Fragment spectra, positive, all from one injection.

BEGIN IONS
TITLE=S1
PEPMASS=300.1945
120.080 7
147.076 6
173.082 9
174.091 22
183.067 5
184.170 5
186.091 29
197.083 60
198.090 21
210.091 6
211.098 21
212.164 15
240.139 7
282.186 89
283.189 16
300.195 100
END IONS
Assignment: Likely formula C19H25NO2 ([M+H]+, ion C19H26NO2+). Class: Quinolines and derivatives. (p = 0.97). RT = 519 s.
Ranked candidates for C19H25NO2 [M+H]+: 28% 2-[(E)-1-hydroxynon-2-enyl]-3-methyl-1H-quinolin-4-one, CCCCCCC=CC(O)c1[nH]c2ccccc2c(=O)c1C; 72% other
Peaks: 120.080: C8H10N+; 174.091: C11H12NO+; 186.091: C12H12NO+; 197.083: C13H11NO+•; 198.090: C13H12NO+; 211.098: C14H13NO+•; 300.195: C19H26NO2+ precursor

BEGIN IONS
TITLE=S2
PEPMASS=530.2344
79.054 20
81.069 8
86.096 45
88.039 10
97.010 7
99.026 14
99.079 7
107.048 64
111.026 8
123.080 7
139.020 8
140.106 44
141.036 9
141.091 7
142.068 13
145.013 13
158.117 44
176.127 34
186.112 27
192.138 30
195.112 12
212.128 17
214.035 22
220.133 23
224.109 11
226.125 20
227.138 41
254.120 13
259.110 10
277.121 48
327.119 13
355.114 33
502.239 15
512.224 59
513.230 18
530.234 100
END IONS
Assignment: Losses from the precursor: H2O to 512.224, CO to 502.239. By mass alone: 158.117 C8H16NO2+, 145.013 C5H5O5+, 141.091 C8H13O2+, 140.106 C8H14NO+, 123.080 C8H11O+, 107.048 C7H7O+, 88.039 C3H6NO2+, 86.096 C5H12N+, 81.069 C6H9+, 79.054 C6H7+. Commonly read as 86.096 (leucine or isoleucine immonium), though other structures fit. Formula: undetermined. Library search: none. RT = 534 s

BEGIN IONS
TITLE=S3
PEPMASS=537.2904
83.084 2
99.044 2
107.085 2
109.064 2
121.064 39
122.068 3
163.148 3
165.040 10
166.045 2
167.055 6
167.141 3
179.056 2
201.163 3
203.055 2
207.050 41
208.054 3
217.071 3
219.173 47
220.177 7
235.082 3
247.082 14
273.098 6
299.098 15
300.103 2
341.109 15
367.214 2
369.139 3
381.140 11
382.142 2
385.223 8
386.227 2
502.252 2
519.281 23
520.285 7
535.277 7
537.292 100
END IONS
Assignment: Likely formula C26H40N4O8 ([M+H]+, ion C26H41N4O8+). (p = 0.72). RT = 538 s.
Peaks: 83.084: C6H11+; 99.044: C5H7O2+; 107.085: C8H11+; 109.064: C7H9O+; 121.064: C8H9O+; 163.148: C12H19+; 165.040: C6H5N4O2+; 167.141: C11H19O+; 179.056: C7H7N4O2+; 201.163: C15H21+; 207.050: C8H7N4O3+; 217.071: C10H9N4O2+; 219.173: C15H23O+; 235.082: C10H11N4O3+; 247.082: C11H11N4O3+; 369.139: C15H21N4O7+; 381.140: C18H23NO8+•; 385.223: C23H31NO4+•; 502.252: C26H36N3O7+ (loss of H2O + NH3); 537.292: C26H41N4O8+ precursor

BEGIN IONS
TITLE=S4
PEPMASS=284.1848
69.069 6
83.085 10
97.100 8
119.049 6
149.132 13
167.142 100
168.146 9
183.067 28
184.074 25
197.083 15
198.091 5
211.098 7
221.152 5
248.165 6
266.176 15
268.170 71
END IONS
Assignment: Losses from the precursor: H2O to 266.176. By mass alone: 167.142 C11H19O+, 149.132 C11H17+, 97.100 C7H13+, 83.085 C6H11+, 69.069 C5H9+. Formula: undetermined. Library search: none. RT = 539 s

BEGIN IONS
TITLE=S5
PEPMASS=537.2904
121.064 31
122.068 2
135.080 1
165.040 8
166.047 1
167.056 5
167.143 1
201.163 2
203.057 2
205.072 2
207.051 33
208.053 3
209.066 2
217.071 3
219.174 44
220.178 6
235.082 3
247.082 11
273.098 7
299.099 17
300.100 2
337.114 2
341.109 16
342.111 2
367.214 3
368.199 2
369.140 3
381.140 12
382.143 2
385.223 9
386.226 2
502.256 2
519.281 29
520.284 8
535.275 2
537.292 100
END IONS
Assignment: Likely formula C26H40N4O8 ([M+H]+, ion C26H41N4O8+). (p = 0.72). RT = 540 s.
Peaks: 121.064: C8H9O+; 165.040: C6H5N4O2+; 167.056: C6H7N4O2+; 201.163: C15H21+; 205.072: C9H9N4O2+; 207.051: C8H7N4O3+; 217.071: C10H9N4O2+; 219.174: C15H23O+; 235.082: C10H11N4O3+; 247.082: C11H11N4O3+; 299.099: C13H17NO7+•; 341.109: C15H19NO8+•; 368.199: C14H30N3O8+; 381.140: C18H23NO8+•; 385.223: C23H31NO4+•; 537.292: C26H41N4O8+ precursor

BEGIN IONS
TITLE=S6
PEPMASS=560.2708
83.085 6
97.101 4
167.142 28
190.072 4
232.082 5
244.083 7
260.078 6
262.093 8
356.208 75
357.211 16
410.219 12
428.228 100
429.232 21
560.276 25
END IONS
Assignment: Losses from the precursor: C5H8O4 to 428.228. By mass alone: 167.142 C11H19O+, 83.085 C6H11+. Formula: undetermined. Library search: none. RT = 540 s

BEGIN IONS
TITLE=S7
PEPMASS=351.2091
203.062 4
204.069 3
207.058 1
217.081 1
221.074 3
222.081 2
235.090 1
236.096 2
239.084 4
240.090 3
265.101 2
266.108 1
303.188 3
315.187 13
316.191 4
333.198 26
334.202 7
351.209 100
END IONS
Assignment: Losses from the precursor: H2O to 333.198, 2 H2O to 315.187. Formula: undetermined. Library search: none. RT = 547 s

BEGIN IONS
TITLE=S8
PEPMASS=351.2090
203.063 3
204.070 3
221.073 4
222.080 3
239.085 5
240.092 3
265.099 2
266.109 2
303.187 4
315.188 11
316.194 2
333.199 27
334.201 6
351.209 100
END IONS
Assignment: Losses from the precursor: H2O to 333.199, 2 H2O to 315.188. Formula candidates: C19H31N2O2S+ (score 0.35, explains 73%). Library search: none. RT = 548 s

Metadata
Species: Burkholderia
Acquired on: impact
Strain: Burkholderia thailandensis E264
Time: 48 h
Extract: ethyl acetate
Medium: LB
Title: Burkholderia trimethoprim LB
Keywords: Burkholderia, Trimethoprim
Accession: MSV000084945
